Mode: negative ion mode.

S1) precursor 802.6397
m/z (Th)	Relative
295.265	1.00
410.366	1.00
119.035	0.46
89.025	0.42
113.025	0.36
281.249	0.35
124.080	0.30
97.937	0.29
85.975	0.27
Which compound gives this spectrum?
A weak lead: HexCer 39:0;O4, C45H89NO10, [M-H]-. RT 15.6 min. Energy setting: 30.
Assigned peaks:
  m/z 89.025 C3H5O3-
  m/z 113.025 C5H5O3-
  m/z 119.035 C4H7O4-
  m/z 281.249 C18H33O2-
  m/z 295.265 C19H35O2-

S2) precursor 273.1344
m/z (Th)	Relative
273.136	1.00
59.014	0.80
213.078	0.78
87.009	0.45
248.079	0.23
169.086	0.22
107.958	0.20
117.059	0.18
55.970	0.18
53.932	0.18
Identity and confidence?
Composition C13H21O6-; not identified further. A better scan would help confirm this. The spectrum may be mixed. RT 15.7 min. Energy setting: 30.
Assigned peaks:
  m/z 59.014 C2H3O2-
  m/z 87.009 C3H3O3-
  m/z 213.078 C10H13O5-
  m/z 273.136 C13H21O6- (precursor)

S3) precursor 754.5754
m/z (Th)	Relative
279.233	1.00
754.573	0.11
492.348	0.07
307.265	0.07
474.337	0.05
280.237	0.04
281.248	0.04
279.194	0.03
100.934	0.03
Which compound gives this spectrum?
Likely the lipid PE O-38:3 (C43H82NO7P, [M-H]-). RT 15.7 min. Energy setting: 30.
Assigned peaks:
  m/z 279.233 C18H31O2-
  m/z 307.265 C20H35O2-
  m/z 754.573 C43H81NO7P- (precursor)

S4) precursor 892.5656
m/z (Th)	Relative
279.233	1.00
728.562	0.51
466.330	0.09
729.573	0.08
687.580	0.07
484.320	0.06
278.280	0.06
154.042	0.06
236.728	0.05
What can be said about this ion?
A weak lead: PE O-40:5, C45H82NO7P, [M+CF3COO]-. Another ion of the same compound would help confirm this. RT 15.8 min. Energy setting: 30.
Assigned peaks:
  m/z 279.233 C18H31O2-

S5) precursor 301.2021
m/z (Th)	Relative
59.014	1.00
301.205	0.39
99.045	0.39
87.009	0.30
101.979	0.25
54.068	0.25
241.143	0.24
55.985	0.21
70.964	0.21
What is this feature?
Tentative composition C16H29O5-. A better scan would help confirm this. The spectrum may be mixed. RT 15.8 min. Energy setting: 30.
Assigned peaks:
  m/z 59.014 C2H3O2-
  m/z 87.009 C3H3O3-
  m/z 99.045 C5H7O2-
  m/z 301.205 C16H29O5- (precursor)

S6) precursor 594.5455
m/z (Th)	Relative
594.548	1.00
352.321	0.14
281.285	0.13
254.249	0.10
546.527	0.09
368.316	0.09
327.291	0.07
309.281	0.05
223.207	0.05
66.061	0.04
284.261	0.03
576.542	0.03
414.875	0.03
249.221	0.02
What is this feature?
Composition C37H72NO4-; not identified further. RT 15.8 min. Energy setting: 30.
Assigned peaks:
  m/z 223.207 C15H27O-
  m/z 254.249 C16H32NO-
  m/z 281.285 C19H37O-
  m/z 309.281 C20H37O2-
  m/z 327.291 C20H39O3-
  m/z 546.527 C36H68NO2-
  m/z 594.548 C37H72NO4- (precursor)

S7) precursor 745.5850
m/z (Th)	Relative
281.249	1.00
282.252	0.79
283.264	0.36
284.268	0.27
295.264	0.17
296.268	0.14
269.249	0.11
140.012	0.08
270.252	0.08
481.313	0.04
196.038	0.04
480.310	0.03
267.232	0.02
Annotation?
Likely the lipid PE-Cer 39:1;O3 (C41H83N2O7P, [M-H]-). A better scan would help confirm this. The spectrum may be mixed. RT 15.8 min. Energy setting: 30.
Assigned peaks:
  m/z 140.012 C2H7NO4P-
  m/z 269.249 C17H33O2-
  m/z 281.249 C18H33O2-
  m/z 283.264 C18H35O2-
  m/z 295.264 C19H35O2-

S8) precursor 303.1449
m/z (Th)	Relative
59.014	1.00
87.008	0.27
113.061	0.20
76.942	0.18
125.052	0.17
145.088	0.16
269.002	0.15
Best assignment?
Tentative composition C14H23O7-. The spectrum may be mixed. RT 15.8 min. Energy setting: 30.
Assigned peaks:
  m/z 59.014 C2H3O2-
  m/z 87.008 C3H3O3-
  m/z 113.061 C6H9O2-

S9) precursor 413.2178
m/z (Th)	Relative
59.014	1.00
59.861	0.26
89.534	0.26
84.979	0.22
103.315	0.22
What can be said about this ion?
Tentative composition C21H33O8-. A better scan would help confirm this. The spectrum may be mixed. RT 15.8 min. Energy setting: 30.
Assigned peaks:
  m/z 59.014 C2H3O2-

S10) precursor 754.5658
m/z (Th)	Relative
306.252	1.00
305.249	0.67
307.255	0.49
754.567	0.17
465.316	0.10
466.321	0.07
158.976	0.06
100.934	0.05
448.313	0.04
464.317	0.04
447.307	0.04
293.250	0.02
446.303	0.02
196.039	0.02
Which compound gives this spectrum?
Tentative composition C43H79NO7P-. The selected precursor is its M+2 isotope peak. RT 15.9 min. Energy setting: 30.

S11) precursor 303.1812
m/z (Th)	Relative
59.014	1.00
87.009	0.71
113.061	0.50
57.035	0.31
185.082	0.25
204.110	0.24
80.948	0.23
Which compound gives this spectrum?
Composition C15H27O6-; not identified further. A better scan would help confirm this. The spectrum may be mixed. RT 15.9 min. Energy setting: 30.
Assigned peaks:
  m/z 57.035 C3H5O-
  m/z 59.014 C2H3O2-
  m/z 87.009 C3H3O3-
  m/z 113.061 C6H9O2-
  m/z 185.082 C9H13O4-

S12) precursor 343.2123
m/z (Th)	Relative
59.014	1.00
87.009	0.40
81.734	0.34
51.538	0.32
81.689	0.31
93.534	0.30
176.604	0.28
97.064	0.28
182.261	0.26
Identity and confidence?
Tentative composition C18H31O6-. Some main peaks are unassigned, so the spectrum may be mixed. The spectrum may be mixed. RT 15.9 min. Energy setting: 30.

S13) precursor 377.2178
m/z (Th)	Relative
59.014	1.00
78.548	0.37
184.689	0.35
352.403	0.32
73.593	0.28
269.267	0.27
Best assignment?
Tentative composition C18H33O8-. Some main peaks are unassigned, so the spectrum may be mixed. The spectrum may be mixed. RT 16.0 min. Energy setting: 30.

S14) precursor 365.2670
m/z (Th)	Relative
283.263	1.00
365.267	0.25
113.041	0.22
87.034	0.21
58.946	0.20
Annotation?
Tentative composition C20H38NaO4-. Another ion of the same compound would help confirm this. RT 16.1 min. Energy setting: 30.
Assigned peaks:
  m/z 283.263 C18H35O2-
  m/z 365.267 C20H38NaO4- (precursor)

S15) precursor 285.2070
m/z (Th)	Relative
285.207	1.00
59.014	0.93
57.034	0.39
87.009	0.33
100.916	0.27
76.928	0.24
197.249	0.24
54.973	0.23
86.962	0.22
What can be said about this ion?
Tentative composition C16H29O4-. The spectrum may be mixed. RT 16.1 min. Energy setting: 30.
Assigned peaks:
  m/z 57.034 C3H5O-
  m/z 59.014 C2H3O2-
  m/z 87.009 C3H3O3-
  m/z 285.207 C16H29O4- (precursor)

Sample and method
Organism or sample type: Caenorhabditis elegans
Acquired on: Thermo Orbitrap ID-X Tribrid
Sample: method: negative mode lipidomics, C18; time: day 1 adult; genotype: osm-8(dr170) mutant; material: whole worms (day 1 adults); medium: NGM plates with OP50, 51 mM NaCl; chromatography: Reversed phase; Thermo Accucore Vanquish C18+ UHPLC (100 x 2.1mm, 1.5um)
Title: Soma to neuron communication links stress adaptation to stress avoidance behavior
